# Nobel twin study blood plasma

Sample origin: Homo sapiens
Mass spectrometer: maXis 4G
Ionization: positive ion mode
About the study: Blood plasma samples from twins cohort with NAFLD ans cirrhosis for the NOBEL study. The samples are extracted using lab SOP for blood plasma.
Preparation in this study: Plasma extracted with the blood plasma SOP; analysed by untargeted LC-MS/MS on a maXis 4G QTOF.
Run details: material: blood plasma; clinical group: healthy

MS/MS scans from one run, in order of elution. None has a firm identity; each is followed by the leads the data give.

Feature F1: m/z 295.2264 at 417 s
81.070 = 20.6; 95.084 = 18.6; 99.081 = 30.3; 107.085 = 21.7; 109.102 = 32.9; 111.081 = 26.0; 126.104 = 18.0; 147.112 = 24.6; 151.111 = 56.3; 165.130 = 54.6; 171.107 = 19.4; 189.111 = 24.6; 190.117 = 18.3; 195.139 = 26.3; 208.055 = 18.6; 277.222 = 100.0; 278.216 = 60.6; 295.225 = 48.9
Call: Ion formula probably C18H31O3+. Some main peaks are unassigned, so the spectrum may be mixed.

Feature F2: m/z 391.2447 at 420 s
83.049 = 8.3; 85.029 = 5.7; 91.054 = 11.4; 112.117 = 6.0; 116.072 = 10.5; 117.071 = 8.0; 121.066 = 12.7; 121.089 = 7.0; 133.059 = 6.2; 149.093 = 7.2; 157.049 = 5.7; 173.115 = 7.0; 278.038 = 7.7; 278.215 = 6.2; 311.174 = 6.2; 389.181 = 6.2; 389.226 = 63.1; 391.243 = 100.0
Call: Low-mass fragments fit 91.054 C7H7+, 83.049 C5H7O+.

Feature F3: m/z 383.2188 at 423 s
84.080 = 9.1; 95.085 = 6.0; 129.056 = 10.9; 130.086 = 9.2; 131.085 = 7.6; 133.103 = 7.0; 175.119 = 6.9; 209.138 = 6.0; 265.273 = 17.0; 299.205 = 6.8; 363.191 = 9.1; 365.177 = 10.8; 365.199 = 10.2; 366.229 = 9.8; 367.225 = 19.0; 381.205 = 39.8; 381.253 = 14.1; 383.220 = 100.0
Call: Low-mass fragments fit 95.085 C7H11+.

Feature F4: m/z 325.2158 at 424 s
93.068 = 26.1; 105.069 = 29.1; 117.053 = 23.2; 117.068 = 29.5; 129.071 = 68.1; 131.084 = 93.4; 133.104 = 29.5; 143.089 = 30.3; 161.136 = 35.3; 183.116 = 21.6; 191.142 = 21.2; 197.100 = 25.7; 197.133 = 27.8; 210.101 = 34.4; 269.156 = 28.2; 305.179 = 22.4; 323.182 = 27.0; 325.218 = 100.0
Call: The ion is C22H29O2+. This scan alone may not settle the call. Some main peaks are unassigned, so the spectrum may be mixed.

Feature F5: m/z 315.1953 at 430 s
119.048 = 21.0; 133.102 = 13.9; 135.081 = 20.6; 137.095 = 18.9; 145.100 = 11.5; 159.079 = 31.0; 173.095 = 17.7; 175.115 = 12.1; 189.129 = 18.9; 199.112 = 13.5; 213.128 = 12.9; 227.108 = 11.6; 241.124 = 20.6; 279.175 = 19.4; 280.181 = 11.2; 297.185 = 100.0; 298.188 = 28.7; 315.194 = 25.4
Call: Tentatively 4-Oxoretinoic acid, CC(C=CC1=C(C)C(=O)CCC1(C)C)=CC=CC(C)=CC(=O)O (C20H26O3, [M+H]+).

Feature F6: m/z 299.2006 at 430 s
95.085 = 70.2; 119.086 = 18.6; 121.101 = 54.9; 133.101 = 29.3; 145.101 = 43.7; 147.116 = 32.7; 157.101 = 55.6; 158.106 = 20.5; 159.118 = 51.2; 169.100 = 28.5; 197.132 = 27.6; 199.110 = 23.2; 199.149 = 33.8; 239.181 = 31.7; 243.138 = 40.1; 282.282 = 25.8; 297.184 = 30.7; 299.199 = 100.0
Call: Mass differences fit C4H8 to 243.138. Low-mass fragments fit 157.101 C12H13+, 147.116 C11H15+, 145.101 C11H13+, 133.101 C10H13+, 121.101 C9H13+, 119.086 C9H11+.

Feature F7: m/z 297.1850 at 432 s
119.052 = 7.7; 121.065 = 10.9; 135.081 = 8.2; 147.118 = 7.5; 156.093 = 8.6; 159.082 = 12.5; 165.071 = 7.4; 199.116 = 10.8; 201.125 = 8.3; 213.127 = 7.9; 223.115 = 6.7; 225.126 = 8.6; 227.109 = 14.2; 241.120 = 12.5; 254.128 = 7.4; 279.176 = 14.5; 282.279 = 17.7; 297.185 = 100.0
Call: Ion formula probably C20H25O2+.

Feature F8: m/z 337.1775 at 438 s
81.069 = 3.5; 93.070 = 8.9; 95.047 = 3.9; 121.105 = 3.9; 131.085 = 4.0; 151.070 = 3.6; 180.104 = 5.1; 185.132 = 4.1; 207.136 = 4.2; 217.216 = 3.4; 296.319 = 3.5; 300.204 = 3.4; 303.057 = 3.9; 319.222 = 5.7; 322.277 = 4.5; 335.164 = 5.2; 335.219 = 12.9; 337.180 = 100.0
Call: Low-mass fragments fit 93.070 C7H9+.

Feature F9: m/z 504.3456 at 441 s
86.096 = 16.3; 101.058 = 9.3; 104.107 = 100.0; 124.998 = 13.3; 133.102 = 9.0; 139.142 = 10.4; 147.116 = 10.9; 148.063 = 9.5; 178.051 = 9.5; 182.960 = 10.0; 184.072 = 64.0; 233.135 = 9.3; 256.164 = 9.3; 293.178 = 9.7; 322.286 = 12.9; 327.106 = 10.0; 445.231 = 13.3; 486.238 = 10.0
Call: Low-mass fragments fit 104.107 C5H14NO+, 86.096 C5H12N+.

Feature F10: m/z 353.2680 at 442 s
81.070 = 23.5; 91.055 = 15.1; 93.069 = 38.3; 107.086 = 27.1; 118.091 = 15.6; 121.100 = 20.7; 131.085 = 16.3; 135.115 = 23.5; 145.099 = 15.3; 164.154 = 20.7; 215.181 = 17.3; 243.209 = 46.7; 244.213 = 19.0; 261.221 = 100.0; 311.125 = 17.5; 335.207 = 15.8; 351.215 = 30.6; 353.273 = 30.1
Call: Ion formula probably C21H37O4+.

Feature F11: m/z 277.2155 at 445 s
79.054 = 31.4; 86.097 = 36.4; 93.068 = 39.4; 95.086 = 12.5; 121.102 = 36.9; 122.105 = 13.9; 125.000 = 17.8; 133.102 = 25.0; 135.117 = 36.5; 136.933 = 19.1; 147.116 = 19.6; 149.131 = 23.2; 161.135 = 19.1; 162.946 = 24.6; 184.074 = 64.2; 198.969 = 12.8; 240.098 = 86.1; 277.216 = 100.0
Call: Low-mass fragments fit 135.117 C10H15+, 95.086 C7H11+, 86.097 C5H12N+.

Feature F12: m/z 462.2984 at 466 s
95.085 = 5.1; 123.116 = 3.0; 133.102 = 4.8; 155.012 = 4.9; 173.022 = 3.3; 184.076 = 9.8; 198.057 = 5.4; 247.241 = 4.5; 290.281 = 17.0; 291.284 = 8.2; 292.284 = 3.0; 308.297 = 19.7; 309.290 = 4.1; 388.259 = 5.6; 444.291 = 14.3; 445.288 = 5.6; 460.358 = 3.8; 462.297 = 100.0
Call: The ion is C23H45NO6P+. This scan alone may not settle the call.

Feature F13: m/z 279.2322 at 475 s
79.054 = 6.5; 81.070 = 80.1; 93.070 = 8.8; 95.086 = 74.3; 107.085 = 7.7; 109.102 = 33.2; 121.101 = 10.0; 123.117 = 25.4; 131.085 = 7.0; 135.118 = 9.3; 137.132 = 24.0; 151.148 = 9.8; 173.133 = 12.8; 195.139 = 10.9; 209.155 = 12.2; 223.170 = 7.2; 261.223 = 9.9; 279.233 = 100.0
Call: Likely the lipid FA 18:3 (C18H30O2, [M+H]+).
Peak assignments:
79.054 = C6H7+
81.070 = C6H9+
93.070 = C7H9+
95.086 = C7H11+
107.085 = C8H11+
109.102 = C8H13+
121.101 = C9H13+
123.117 = C9H15+
131.085 = C10H11+
135.118 = C10H15+
137.132 = C10H17+
151.148 = C11H19+
195.139 = C12H19O2+ (C6H12 lost)
223.170 = C14H23O2+ (C4H8 lost)
279.233 = precursor

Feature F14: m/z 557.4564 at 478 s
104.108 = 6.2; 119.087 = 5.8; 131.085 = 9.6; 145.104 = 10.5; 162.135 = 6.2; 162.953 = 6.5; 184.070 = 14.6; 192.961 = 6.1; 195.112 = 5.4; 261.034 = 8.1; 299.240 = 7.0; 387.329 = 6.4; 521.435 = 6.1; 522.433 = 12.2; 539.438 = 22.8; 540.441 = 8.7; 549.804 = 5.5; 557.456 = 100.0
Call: Mass differences fit 2 H2O to 521.435. Low-mass fragments fit 131.085 C10H11+.

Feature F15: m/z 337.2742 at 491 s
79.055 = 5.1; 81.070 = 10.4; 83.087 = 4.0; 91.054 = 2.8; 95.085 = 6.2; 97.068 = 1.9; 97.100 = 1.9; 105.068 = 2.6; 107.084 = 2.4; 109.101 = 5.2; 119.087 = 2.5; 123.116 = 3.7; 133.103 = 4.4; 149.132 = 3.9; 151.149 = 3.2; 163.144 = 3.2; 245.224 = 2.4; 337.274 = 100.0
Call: The ion is C21H37O3+.

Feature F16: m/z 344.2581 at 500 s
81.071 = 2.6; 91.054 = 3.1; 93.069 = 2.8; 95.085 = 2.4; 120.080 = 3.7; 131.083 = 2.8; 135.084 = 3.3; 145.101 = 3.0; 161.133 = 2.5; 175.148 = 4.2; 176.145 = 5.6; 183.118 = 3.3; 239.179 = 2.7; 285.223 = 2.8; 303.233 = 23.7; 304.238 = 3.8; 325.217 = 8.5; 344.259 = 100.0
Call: Ion formula probably C22H34NO2+. Another ion of the same compound would help confirm this.

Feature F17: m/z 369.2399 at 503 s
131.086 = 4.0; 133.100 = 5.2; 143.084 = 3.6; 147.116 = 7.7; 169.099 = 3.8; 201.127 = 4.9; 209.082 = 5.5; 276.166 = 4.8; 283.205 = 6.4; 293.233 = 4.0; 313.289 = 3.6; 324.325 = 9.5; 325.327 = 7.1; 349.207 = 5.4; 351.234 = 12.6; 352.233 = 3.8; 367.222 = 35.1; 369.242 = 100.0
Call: Ion formula probably C22H34NaO3+. Another ion of the same compound would help confirm this.

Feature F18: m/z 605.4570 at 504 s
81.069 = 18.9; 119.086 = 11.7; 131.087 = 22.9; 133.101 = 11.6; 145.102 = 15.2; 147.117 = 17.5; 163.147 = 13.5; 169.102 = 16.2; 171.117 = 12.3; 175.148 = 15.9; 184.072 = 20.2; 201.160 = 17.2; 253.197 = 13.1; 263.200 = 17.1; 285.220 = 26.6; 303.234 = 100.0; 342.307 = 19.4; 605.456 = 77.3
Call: The ion is C40H61O4+.

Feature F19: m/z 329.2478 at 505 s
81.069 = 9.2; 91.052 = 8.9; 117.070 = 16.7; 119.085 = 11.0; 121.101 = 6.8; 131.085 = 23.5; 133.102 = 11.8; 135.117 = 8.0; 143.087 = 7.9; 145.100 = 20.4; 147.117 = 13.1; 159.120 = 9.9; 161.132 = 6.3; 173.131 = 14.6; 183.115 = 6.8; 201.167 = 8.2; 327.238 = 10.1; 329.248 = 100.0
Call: The ion is C22H33O2+. This scan alone may not settle the call.

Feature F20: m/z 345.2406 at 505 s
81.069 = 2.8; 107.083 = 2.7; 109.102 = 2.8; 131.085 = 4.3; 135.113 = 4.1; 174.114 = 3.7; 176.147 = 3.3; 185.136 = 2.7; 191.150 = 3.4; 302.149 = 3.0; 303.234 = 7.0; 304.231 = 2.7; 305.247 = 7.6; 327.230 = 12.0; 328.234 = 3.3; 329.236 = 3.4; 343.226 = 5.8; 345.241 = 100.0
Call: Ion formula probably C20H34NaO3+.

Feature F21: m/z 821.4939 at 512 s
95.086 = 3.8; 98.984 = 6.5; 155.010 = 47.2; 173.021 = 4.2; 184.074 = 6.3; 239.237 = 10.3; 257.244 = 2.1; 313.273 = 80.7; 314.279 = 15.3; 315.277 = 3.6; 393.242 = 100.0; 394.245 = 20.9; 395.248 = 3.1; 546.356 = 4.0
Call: Ion formula probably C38H79O14P2+.
Peak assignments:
98.984 = H4O4P+
155.010 = C3H8O5P+
173.021 = C3H10O6P+
239.237 = C16H31O+
313.273 = C19H37O3+
393.242 = C26H33O3+

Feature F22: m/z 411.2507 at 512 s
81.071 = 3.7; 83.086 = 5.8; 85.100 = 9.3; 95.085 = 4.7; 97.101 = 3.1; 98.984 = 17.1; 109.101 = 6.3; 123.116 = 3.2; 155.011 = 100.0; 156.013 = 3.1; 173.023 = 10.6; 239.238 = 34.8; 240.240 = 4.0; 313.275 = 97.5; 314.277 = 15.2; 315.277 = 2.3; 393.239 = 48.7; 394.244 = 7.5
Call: Likely the lipid LPA 16:0 (C19H39O7P, [M+H]+).
Peak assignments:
83.086 = C6H11+
85.100 = C6H13+
95.085 = C7H11+
98.984 = H4O4P+
109.101 = C8H13+
155.011 = C3H8O5P+
239.238 = C16H31O+
313.275 = C19H37O3+ (H3PO4 lost)
393.239 = C19H38O6P+ (H2O lost)

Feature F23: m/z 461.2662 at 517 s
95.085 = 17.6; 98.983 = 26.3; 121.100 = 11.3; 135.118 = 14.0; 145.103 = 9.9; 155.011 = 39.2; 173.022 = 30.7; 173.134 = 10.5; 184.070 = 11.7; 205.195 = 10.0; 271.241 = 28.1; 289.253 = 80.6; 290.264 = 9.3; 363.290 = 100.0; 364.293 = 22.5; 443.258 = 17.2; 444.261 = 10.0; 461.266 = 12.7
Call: C23H42O7P+; most likely C23H41O7P as [M+H]+. No structure assigned. Likely class: Glycerophospholipids.
Peak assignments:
95.085 = C7H11+
98.983 = H4O4P+
155.011 = C3H8O5P+
173.022 = C3H10O6P+
205.195 = C15H25+
289.253 = C20H33O+
363.290 = C23H39O3+ (H3PO4 lost)
461.266 = precursor

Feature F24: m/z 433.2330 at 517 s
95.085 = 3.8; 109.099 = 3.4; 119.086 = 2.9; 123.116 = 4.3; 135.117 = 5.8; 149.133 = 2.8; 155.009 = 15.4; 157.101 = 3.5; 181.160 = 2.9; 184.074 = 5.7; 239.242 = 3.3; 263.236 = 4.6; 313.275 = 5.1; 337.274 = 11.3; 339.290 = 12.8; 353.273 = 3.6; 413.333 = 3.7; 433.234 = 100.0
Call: Low-mass fragments fit 157.101 C12H13+, 149.133 C11H17+, 135.117 C10H15+, 123.116 C9H15+, 119.086 C9H11+.

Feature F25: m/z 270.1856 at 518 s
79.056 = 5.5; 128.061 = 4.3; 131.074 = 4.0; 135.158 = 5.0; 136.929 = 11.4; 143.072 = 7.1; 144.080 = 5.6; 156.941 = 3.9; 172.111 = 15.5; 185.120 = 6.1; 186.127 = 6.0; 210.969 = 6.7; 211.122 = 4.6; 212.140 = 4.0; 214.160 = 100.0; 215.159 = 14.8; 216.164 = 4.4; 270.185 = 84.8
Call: The ion is C18H24NO+. This scan alone may not settle the call.
Peak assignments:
144.080 = C10H10N+
172.111 = C12H14N+ (C6H10O lost)
186.127 = C13H16N+ (C5H8O lost)
214.160 = C15H20N+ (C3H4O lost)
270.185 = precursor
